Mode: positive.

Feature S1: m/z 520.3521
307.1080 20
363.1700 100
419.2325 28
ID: Likely formula C30H47O4P ([M+NH4]+, ion C30H51NO4P+). Confidence 0.75. Elutes at 19.7 min.
Candidates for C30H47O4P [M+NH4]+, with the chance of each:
  bis(2,4-ditert-butylphenyl) ethyl phosphate, CCOP(=O)(Oc1ccc(C(C)(C)C)cc1C(C)(C)C)Oc1ccc(C(C)(C)C)cc1C(C)(C)C: 0.37
  something else: 0.63
Peak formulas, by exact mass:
  419.2325 C24H36O4P+
  363.1700 C20H28O4P+
  307.1080 C16H20O4P+

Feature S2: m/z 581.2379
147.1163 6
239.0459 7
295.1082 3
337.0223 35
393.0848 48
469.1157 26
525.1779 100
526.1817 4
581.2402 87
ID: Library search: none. Formula candidates: C23H42NaO15+ 0.61. If right, neutral C23H42O15, [M+Na]+. Under C23H42NaO15+: main product ions: 525.1779 C19H34NaO15+, 469.1157 C15H26NaO15+, 393.0848 C11H21O15+, 337.0223 C7H13O15+, 147.1163 C11H15+. Losses from the precursor: C4H8 to 525.1779. Elutes at 19.8 min.

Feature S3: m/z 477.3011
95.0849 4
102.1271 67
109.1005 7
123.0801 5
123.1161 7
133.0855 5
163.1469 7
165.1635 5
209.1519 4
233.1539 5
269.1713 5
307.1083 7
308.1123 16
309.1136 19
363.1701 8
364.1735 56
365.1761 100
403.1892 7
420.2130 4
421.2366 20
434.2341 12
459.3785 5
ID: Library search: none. No formula scored well. Low-mass fragments fit 165.1635 C12H21+, 163.1469 C12H19+, 133.0855 C6H13O3+, 123.1161 C9H15+, 123.0801 C8H11O+, 109.1005 C8H13+, 102.1271 C6H16N+. Elutes at 19.8 min.

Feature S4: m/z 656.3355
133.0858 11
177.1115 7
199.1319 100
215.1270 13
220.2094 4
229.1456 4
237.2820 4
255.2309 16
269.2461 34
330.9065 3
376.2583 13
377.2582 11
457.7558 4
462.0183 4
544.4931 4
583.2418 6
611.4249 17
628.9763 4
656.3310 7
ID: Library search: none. Formula candidates: C34H51NNaO10+ 0.11. Low-mass fragments fit 133.0858 C6H13O3+. Elutes at 19.9 min.

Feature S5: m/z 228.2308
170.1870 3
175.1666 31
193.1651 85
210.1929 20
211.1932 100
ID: Best ion formula, uncertain: C14H30NO+. A better scan would help confirm this. Much of the strong signal is not assigned to this ion. Elutes at 19.9 min.

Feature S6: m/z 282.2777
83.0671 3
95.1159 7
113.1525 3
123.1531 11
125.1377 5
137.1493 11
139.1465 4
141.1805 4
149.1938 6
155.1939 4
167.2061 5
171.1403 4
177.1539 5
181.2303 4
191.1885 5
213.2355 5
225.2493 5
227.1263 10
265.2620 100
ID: Best ion formula, uncertain: C18H36NO+. Much of the strong signal is not assigned to this ion. Elutes at 20.1 min.

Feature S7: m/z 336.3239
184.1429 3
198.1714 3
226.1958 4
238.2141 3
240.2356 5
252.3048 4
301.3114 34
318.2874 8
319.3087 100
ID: The ion is C22H42NO+. A better scan would help confirm this. Much of the strong signal is not assigned to this ion. Elutes at 20.1 min.

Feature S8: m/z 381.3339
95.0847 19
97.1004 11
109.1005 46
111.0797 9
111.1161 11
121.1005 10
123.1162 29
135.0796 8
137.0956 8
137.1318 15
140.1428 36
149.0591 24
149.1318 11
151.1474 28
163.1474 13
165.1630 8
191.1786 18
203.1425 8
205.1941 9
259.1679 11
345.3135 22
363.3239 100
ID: Likely formula C24H44O3 ([M+H]+, ion C24H45O3+). Confidence 0.80. Elutes at 20.1 min.
Peak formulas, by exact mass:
  363.3239 C24H43O2+ (loss of H2O)
  345.3135 C24H41O+ (loss of 2 H2O)
  205.1941 C15H25+
  203.1425 C14H19O+
  191.1786 C14H23+
  165.1630 C12H21+
  163.1474 C12H19+
  151.1474 C11H19+
  149.1318 C11H17+
  137.1318 C10H17+
  137.0956 C9H13O+
  135.0796 C9H11O+
  123.1162 C9H15+
  121.1005 C9H13+
  111.1161 C8H15+
  111.0797 C7H11O+
  109.1005 C8H13+
  97.1004 C7H13+
  95.0847 C7H11+

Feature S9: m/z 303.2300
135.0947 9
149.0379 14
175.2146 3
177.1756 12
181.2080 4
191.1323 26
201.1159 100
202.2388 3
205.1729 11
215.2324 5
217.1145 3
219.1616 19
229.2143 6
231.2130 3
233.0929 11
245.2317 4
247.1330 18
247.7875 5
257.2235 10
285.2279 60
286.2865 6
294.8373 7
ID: Best ion formula, uncertain: C20H31O2+. A better scan would help confirm this. Much of the strong signal is not assigned to this ion. Elutes at 20.2 min.

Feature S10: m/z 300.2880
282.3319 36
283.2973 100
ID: The ion is C18H38NO2+. Much of the strong signal is not assigned to this ion. Elutes at 20.2 min.

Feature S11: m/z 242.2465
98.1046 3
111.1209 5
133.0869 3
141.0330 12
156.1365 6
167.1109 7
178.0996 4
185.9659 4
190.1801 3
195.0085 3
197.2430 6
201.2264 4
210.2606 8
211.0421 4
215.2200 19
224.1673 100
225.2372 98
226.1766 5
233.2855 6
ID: Best ion formula, uncertain: C15H32NO+. Much of the strong signal is not assigned to this ion. Elutes at 20.4 min.

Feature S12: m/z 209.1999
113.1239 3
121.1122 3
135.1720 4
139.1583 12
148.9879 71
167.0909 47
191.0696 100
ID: The ion is C13H25N2+. A better scan would help confirm this. Much of the strong signal is not assigned to this ion. Elutes at 20.4 min.

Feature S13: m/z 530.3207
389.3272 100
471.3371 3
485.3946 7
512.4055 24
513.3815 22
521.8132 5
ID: A weak lead: LPE 22:4, C27H48NO7P, [M+H]+. A better scan would help confirm this. Confidence 0.69. Elutes at 20.4 min.
Peak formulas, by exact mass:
  389.3272 C25H43NO2+•

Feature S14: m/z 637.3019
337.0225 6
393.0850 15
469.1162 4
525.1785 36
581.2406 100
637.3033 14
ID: Best ion formula, uncertain: C33H51O8P2+. This ion alone may not settle the call. Confidence 0.69. Elutes at 20.4 min.
Peak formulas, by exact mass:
  637.3033 C33H51O8P2+ (precursor)
  581.2406 C29H43O8P2+ (loss of C4H8)
  525.1785 C25H35O8P2+
  469.1162 C21H27O8P2+
  393.0850 C15H23O8P2+
  337.0225 C11H15O8P2+

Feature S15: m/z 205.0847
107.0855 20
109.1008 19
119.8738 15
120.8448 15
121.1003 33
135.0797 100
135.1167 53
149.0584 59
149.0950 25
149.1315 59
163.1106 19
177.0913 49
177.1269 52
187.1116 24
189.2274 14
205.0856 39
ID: The ion is C12H13O3+. A better scan would help confirm this. Elutes at 20.5 min.

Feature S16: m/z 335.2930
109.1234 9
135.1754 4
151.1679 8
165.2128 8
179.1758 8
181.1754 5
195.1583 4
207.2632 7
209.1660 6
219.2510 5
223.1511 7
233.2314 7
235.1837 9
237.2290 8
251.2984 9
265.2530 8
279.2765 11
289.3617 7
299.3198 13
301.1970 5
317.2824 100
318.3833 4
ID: Best ion formula, uncertain: C22H39O2+. Confidence 0.83. Elutes at 20.6 min.
Peak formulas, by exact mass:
  317.2824 C22H37O+ (loss of H2O)

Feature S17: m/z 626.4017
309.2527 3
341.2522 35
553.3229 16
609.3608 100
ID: The ion is C37H56NO7+. A better scan would help confirm this. Elutes at 20.6 min.

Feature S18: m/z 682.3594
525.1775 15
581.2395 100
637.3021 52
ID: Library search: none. Formula candidates: C31H56NO15+ 0.76. Under C31H56NO15+: peaks explained: 637.3021 C29H49O15+, 581.2395 C25H41O15+, 525.1775 C21H33O15+. Losses from the precursor: C2H7N to 637.3021. Elutes at 20.7 min.

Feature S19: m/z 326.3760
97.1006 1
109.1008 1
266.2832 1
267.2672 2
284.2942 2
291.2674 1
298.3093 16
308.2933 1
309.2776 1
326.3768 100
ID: Best ion formula, uncertain: C22H48N+. A better scan would help confirm this. Elutes at 20.7 min.

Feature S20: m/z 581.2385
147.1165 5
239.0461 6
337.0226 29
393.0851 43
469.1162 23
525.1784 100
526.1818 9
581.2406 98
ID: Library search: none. Formula candidates: C23H42NaO15+ 0.59. If right, neutral C23H42O15, [M+Na]+. Under C23H42NaO15+: fragments: 525.1784 C19H34NaO15+, 469.1162 C15H26NaO15+, 393.0851 C11H21O15+, 337.0226 C7H13O15+, 147.1165 C11H15+. Losses from the precursor: C4H8 to 525.1784. Elutes at 20.8 min.

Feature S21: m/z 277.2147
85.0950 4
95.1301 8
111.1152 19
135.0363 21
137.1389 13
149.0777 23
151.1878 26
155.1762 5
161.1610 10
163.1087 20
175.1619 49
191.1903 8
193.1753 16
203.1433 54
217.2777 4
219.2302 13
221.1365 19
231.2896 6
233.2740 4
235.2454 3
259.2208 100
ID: Best ion formula, uncertain: C18H29O2+. A better scan would help confirm this. Much of the strong signal is not assigned to this ion. Elutes at 20.9 min.

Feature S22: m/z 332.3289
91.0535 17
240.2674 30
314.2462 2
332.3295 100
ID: Likely Benzyl-dimethyl-tetradecylammonium, CCCCCCCCCCCCCC[N+](C)(C)Cc1ccccc1 or a close isomer (C23H42N, [M]+). Likely class: Benzene and substituted derivatives. Confidence 0.90. Elutes at 20.9 min.
Candidates, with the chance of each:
  Benzyl-dimethyl-tetradecylammonium, CCCCCCCCCCCCCC[N+](C)(C)Cc1ccccc1 as [M]+: 0.48
  N-benzyl-14-methylpentadecan-1-amine, CC(C)CCCCCCCCCCCCCNCc1ccccc1 as [M+H]+: 0.08
  N-benzylhexadecan-1-amine, CCCCCCCCCCCCCCCCNCc1ccccc1 as [M+H]+: 0.04
  something else: 0.40
Peak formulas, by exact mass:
  332.3295 C23H42N+ (precursor)
  240.2674 C16H34N+ (loss of C7H8)
  91.0535 C7H7+

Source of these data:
Sample origin: Homo sapiens
Mass spectrometer: LTQ Orbitrap Velos
Sample metadata: treatment: icMERS-CoV infection; method: lipidomics, positive mode, HSS T3 column, LTQ Orbitrap Velos; material: primary human microvascular endothelial cells; time: 12 h; extract: MPLEx chloroform phase (lipids)
Project: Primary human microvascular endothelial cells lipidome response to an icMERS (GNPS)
Tags: omics, lipidomics, MERS-CoV
MassIVE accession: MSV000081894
